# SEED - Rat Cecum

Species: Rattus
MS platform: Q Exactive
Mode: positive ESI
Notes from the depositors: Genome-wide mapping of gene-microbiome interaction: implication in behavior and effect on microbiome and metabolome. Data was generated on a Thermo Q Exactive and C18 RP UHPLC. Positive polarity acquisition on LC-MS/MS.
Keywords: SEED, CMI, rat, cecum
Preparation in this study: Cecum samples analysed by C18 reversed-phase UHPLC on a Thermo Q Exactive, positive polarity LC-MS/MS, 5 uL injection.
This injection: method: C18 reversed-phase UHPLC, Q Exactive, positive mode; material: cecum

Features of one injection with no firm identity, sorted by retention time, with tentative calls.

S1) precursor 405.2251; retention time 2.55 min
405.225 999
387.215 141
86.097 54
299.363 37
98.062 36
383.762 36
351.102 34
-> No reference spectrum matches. No formula scored well. Losses from the precursor: H2O to 387.215. Small ions: 86.097 C5H12N+. Possible markers: 86.097 (leucine or isoleucine immonium).

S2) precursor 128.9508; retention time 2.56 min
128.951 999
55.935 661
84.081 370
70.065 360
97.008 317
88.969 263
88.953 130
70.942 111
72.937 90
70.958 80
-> Reads as inorganic or metal-containing ion.

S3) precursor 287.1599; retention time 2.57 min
85.040 999 C3H5N2O+
287.160 536 precursor
251.138 100
269.148 86
86.096 76 C5H12N+
212.230 73
145.851 64
247.051 62
84.095 58
72.062 50
-> Ion C13H23N2O5+, likely [M+H]+ of C13H22N2O5; structure open.
Chance of each structure for C13H22N2O5 [M+H]+: O=C(O)CCCCCCCC(C(=O)O)C1CNC(=O)N1 (in silico): 0.13; something else: 0.87

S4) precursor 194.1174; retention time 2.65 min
194.117 999 precursor
135.044 668 C8H7O2+ (loss of C3H9N)
58.066 182 C3H8N+
133.101 74 C10H13+ (loss of CH3NO2)
135.117 57 C10H15+ (loss of CHNO2)
71.952 53
111.968 20
107.049 18
130.988 15
-> [M]+ of C11H16NO2; best candidate, uncertain: (4-carboxyphenyl)methyl-trimethylazanium, C[N+](C)(C)Cc1ccc(C(=O)O)cc1.
Chance of each structure for C11H16NO2 [M]+: (4-carboxyphenyl)methyl-trimethylazanium, C[N+](C)(C)Cc1ccc(C(=O)O)cc1: 0.57; (3-carboxyphenyl)methyl-trimethylazanium, C[N+](C)(C)Cc1cccc(C(=O)O)c1: 0.06; something else: 0.37

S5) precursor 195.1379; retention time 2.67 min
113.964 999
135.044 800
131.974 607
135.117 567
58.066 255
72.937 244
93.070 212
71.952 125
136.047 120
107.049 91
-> Ion C12H19O2+, likely [M+H]+ of C12H18O2; structure open. Some main peaks are unassigned, so the spectrum may be mixed.

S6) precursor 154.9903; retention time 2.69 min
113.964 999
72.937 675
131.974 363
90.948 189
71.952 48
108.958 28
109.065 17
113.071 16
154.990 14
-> Reads as inorganic or metal-containing ion.

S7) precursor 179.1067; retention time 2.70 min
119.085 999 C9H11+ (loss of C2H4O2)
133.101 316 C10H13+ (loss of CH2O2)
91.054 277 C7H7+ (loss of C4H8O2)
179.106 222 precursor
161.096 179 C11H13O+ (loss of H2O)
137.096 120 C9H13O+ (loss of C2H2O)
56.965 112
120.089 63
97.991 62
105.070 60 C8H9+ (loss of C3H6O2)
-> Ion C11H15O2+, likely [M+H]+ of C11H14O2; structure open.

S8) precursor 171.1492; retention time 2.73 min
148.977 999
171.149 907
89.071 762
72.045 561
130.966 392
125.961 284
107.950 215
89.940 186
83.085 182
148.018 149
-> Ion formula probably C9H19N2O+.

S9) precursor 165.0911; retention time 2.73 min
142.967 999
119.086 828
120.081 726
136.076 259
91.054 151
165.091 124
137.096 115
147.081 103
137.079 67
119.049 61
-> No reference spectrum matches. No formula scored well. Losses from the precursor: H2O to 147.081, CO to 137.096, CH2O2 to 119.086. Small ions: 137.096 C9H13O+, 136.076 C8H10NO+, 120.081 C8H10N+, 119.086 C9H11+, 91.054 C7H7+. Possible markers: 136.076 (tyrosine immonium), 120.081 (phenylalanine immonium), 91.054 (benzyl or tropylium).

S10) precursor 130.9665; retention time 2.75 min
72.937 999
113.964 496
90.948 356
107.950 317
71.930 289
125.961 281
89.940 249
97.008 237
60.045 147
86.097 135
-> Reads as inorganic or metal-containing ion.

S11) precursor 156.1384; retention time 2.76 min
156.138 999 precursor
86.096 738 C5H12N+ (loss of C4H6O)
69.070 501 C5H9+ (loss of C4H9NO)
111.117 206 C8H15+ (loss of CH3NO)
57.070 162 C4H9+ (loss of C5H9NO)
71.086 135 C5H11+ (loss of C4H7NO)
72.081 120 C4H10N+ (loss of C5H8O)
72.937 118
115.964 116
113.964 95
-> A weak lead: FA 9:1 amide, C9H17NO, [M+H]+.

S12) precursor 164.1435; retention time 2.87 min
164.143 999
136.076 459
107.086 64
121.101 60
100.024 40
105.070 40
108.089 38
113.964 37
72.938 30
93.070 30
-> The ion is C11H18N+. This scan alone may not settle the call.

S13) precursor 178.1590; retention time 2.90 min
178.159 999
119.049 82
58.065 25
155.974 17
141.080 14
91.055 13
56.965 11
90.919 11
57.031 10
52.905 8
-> Ion formula probably C12H20N+.

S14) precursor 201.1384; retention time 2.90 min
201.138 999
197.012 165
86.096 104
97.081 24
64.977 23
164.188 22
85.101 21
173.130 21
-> Ion formula probably C13H17N2+. This scan alone may not settle the call.

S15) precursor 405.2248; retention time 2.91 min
405.225 999 precursor
387.214 104 C21H32NaO5+ (loss of H2O)
86.096 7
70.065 7
249.901 5
-> Ion C21H34NaO6+, likely [M+Na]+ of C21H34O6; structure open.
Chance of each structure for C21H34O6 [M+Na]+: Stemphyloxin I, CCC(CO)C1C(C)(O)C(=O)C2CC(C)(O)CC(C)C2C1(C)C(=O)C=CO: 0.36; Bicycloalternarene A, CC(C)=CCCC(C)(O)C(O)CCC(C)(O)C1CC2=C(CCC(O)C2=O)O1: 0.04; something else: 0.60
